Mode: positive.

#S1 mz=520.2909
**> 30 %** 460.2697 [C26H38NO6+ loss of C2H4O2], 154.0863 [C8H12NO2+], 98.0599 [C5H8NO+], 442.2596 [C26H36NO5+ loss of C2H6O3], 108.0443 [C6H6NO+], 128.1069 [C7H14NO+], 268.1551 [C14H22NO4+], 208.1334 [C12H18NO2+]
**10–30 %** 110.0963 [C7H12N+], 397.2494, 180.1384 [C11H18NO+], 159.1169 [C12H15+], 99.0440 [C5H7O2+], 136.0759 [C8H10NO+], 121.1014 [C9H13+], 93.0697 [C7H9+], 107.0853 [C8H11+], 199.1478 [C15H19+], 145.1013 [C11H13+], 362.2333 [C21H32NO4+], 105.0698 [C8H9+], 157.1013 [C12H13+]
Result: [M+H]+ of C28H41NO8; a weak lead is CC(=O)OC(C)C=CC(=O)NC1CC(C)C(CC=C(C)C=CC2OC(CC=O)CC3(CO3)C2O)OC1C or something close to it. (p = 0.51). RT = 7.1 min.
Possible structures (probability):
  Thailanstatin D, CC(=O)OC(C)C=CC(=O)NC1CC(C)C(CC=C(C)C=CC2CC3(CO3)CC(CC(=O)O)O2)OC1C as [M+H]+ 0.20
  CC(=O)OC(C)C=CC(=O)NC1CC(C)C(CC=C(C)C=CC2OC(CC(=O)O)CC(CO)C2O)OC1C as [M+H-H2O]+ 0.04
  CC(=O)OC(C)C=CC(=O)NC1CC(C)C(CC=C(C)C=CC2OC(CC=O)CC3(CO3)C2O)OC1C as [M+H]+ 0.04
  not listed 0.72

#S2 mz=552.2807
**> 30 %** 98.0600 [C5H8NO+], 154.0865 [C8H12NO2+], 208.1336 [C12H18NO2+], 268.1557, 411.2390 [C22H35O7+], 128.1070 [C7H14NO+]
**10–30 %** 99.0439 [C5H7O2+], 110.0963 [C7H12N+], 410.2353, 492.2609 [C26H38NO8+ loss of C2H4O2], 448.2727, 429.2479 [C22H37O8+], 430.2603 [C25H36NO5+], 460.2698 [C26H38NO6+ loss of C2H4O4], 319.2110 [C16H31O6+], 107.0854 [C8H11+], 150.0919 [C9H12NO+], 95.0490 [C6H7O+], 332.2244, 318.2060 [C19H28NO3+], 520.2921, 145.1012 [C11H13+]
Result: C28H42NO10+; most likely C28H41NO10 as [M+H]+. No structure assigned. (p = 0.81). RT = 7.1 min

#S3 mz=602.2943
**> 30 %** 452.2408 [C25H35NNaO5+], 544.2878
**10–30 %** 414.2257, 340.1888 [C19H27NNaO3+], 115.0362 [C3H8NaO3+], 98.0597 [C5H8NO+], 512.2607 [C27H39NNaO7+ loss of C3H6O3], 354.2033 [C20H29NNaO3+], 422.2317 [C24H33NNaO4+]
**≤ 10 %** 356.1649, 154.0855 [C8H12NO2+], 400.2107, 208.1334 [C12H18NO2+], 216.1153, 380.2214 [C24H30NO3+], 392.2200 [C23H31NNaO3+], 99.0440 [C5H7O2+], 430.2606 [C25H36NO5+], 150.0910 [C9H12NO+], 424.2439 [C24H35NNaO4+], 382.1989 [C21H29NNaO4+], 268.1549 [C14H22NO4+]
Result: C30H45NNaO10+; most likely C30H45NO10 as [M+Na]+. No structure assigned. This scan alone may not settle the call. (p = 0.91). RT = 7.1 min.
Possible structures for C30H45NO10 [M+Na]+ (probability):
  CC(=O)OCC1(O)CC(C=CC(C)=CCC2OC(C)C(NC(=O)C=CC(C)OC(C)=O)CC2C)OC(CC(=O)O)C1 0.16
  not listed 0.84

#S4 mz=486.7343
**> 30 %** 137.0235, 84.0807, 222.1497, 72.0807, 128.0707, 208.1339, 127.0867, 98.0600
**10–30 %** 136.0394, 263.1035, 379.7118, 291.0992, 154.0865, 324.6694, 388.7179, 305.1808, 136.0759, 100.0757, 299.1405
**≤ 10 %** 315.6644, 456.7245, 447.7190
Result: By mass alone: 154.0865 C8H12NO2+, 136.0759 C8H10NO+, 128.0707 C6H10NO2+, 127.0867 C6H11N2O+, 100.0757 C5H10NO+, 98.0600 C5H8NO+, 84.0807 C5H10N+, 72.0807 C4H10N+. Formula: undetermined. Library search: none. RT = 7.1 min

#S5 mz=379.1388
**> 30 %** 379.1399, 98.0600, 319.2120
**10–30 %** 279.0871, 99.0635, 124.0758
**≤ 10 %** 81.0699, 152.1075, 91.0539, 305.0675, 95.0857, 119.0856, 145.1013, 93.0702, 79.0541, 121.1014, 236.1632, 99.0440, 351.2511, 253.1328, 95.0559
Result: By mass alone: 152.1075 C9H14NO+, 145.1013 C11H13+, 124.0758 C7H10NO+, 121.1014 C9H13+, 119.0856 C9H11+, 99.0440 C5H7O2+, 98.0600 C5H8NO+, 95.0857 C7H11+, 93.0702 C7H9+, 91.0539 C7H7+, 81.0699 C6H9+, 79.0541 C6H7+. Formula: undetermined. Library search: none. RT = 7.1 min

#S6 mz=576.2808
**> 30 %** 318.2063 [C19H28NO3+], 480.2373 [C28H34NO6+ loss of C2H8O4], 498.2475 [C28H36NO7+ loss of C2H6O3], 98.0601 [C5H8NO+]
**10–30 %** 208.1335 [C12H18NO2+], 154.0862 [C8H12NO2+], 268.1548 [C14H22NO4+], 145.1014 [C11H13+], 128.1069 [C7H14NO+], 110.0964 [C7H12N+], 99.0440 [C5H7O2+], 516.2481, 181.0493 [C9H9O4+]
**≤ 10 %** 180.1388 [C11H18NO+], 159.1166 [C12H15+], 185.1327 [C14H17+], 95.0854 [C7H11+], 300.1968 [C19H26NO2+], 246.1466, 119.0855 [C9H11+], 93.0699 [C7H9+], 136.0759 [C8H10NO+]
Result: Tentative composition C30H42NO10+. (p = 0.78). RT = 7.1 min

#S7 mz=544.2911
**> 30 %** 484.2713 [C28H38NO6+ loss of C2H4O2], 98.0600 [C5H8NO+], 412.2505
**10–30 %** 154.0864 [C8H12NO2+], 411.2427, 208.1336 [C12H18NO2+], 185.0965 [C13H13O+], 163.0755 [C10H11O2+], 268.1557, 110.0964 [C7H12N+], 128.1070 [C7H14NO+]
**≤ 10 %** 99.0440 [C5H7O2+], 466.2599 [C28H36NO5+ loss of C2H6O3], 394.2396, 150.0915 [C9H12NO+], 136.0758 [C8H10NO+], 180.1385 [C11H18NO+], 173.0963 [C12H13O+], 410.2348, 175.0757 [C11H11O2+], 81.0333 [C5H5O+], 107.0855 [C8H11+]
Result: Tentative composition C30H42NO8+. (p = 0.56). RT = 7.1 min

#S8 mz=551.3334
**> 30 %** 428.2462, 410.2353, 154.0865 [C8H12NO2+], 98.0601 [C5H8NO+], 318.2082, 128.1071 [C7H14NO+], 268.1554 [C14H22NO4+]
**10–30 %** 208.1339 [C12H18NO2+], 110.0965 [C7H12N+], 295.1721, 446.2572 [C28H34N2O3+•], 330.2087, 392.2245, 136.0759 [C8H10NO+], 99.0440 [C5H7O2+], 145.1015 [C11H13+], 470.2574, 180.1388 [C11H18NO+], 237.1287, 312.1982, 251.1441 [C18H19O+]
**≤ 10 %** 435.0686
Result: C29H47N2O8+; most likely C29H43NO8 as [M+NH4]+. No structure assigned. (p = 0.97). RT = 7.1 min.
Possible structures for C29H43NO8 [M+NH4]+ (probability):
  CC(=O)OC(C)C=CC(=O)NC1CC(C)C(CC=C(C)C=CC2OC(CC(=O)O)CC3(CC3)C2O)OC1C 0.10
  CC(=O)CC1CC2(CO2)C(O)C(C=CC(C)=CCC2OC(C)C(NC(=O)C=CC(C)OC(C)=O)CC2C)O1 0.03
  CC(=O)OC(C)C=CC(=O)NC1CC(C)C(CC=C(C)C=CC2CC3(CC(CC(=O)O)O2)OC3C)OC1C 0.03
  not listed 0.84

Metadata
Sample origin: Burkholderia
Instrument: Orbitrap ID-X
Study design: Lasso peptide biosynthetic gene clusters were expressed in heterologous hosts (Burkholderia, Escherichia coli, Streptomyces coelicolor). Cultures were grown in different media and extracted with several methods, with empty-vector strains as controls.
Extract: butanol
Method: Orbitrap ID-X LC-MS/MS
Medium: M9
Data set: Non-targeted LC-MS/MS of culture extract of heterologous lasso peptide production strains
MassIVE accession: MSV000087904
